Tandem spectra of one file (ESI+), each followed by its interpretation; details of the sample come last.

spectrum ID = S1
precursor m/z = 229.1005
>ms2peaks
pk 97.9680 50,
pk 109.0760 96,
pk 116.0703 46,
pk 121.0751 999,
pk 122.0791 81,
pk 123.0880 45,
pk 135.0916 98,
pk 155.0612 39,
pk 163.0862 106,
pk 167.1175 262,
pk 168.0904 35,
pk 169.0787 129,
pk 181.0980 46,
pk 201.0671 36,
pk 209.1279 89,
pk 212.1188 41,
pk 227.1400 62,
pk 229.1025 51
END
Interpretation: Precursor loses C2H4O2 to 169.0787. Small ions: 109.0760 C6H9N2+. Tentative formulas, best first: C10H17N2O2S+ (score 0.24, explains 75%). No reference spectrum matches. Eluted at 1.7 min.

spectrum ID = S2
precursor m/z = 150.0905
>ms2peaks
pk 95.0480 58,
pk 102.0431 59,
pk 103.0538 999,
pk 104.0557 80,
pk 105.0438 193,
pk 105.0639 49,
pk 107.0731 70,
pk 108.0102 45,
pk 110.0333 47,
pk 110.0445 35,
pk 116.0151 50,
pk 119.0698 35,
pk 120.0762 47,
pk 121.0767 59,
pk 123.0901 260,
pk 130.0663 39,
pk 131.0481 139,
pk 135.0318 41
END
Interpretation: Tentative composition C9H12NO+. Eluted at 1.9 min.
Annotated peaks: 95.0480 C6H7O+ loss of C3H5N; 103.0538 C8H7+ loss of CH5NO

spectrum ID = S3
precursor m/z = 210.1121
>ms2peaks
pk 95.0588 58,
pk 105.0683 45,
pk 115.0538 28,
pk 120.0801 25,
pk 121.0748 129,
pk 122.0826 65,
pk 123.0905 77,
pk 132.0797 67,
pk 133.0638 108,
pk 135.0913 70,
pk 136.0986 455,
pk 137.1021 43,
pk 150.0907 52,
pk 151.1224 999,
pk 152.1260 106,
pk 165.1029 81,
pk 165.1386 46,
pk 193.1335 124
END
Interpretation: Tentative composition C11H16NO3+. Another ion of the same compound would help confirm this. Some main peaks are unassigned, so the spectrum may be mixed. Eluted at 2.0 min.

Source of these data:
Source: Photorhabdus or Xenorhabdus
Instrument: impact
Preparation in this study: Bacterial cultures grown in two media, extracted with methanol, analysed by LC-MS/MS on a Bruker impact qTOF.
Run details: material: bacterial culture extract; extract: methanol; method: Bruker impact qTOF LC-MS/MS
Dataset: PhotoXeno Thai screen
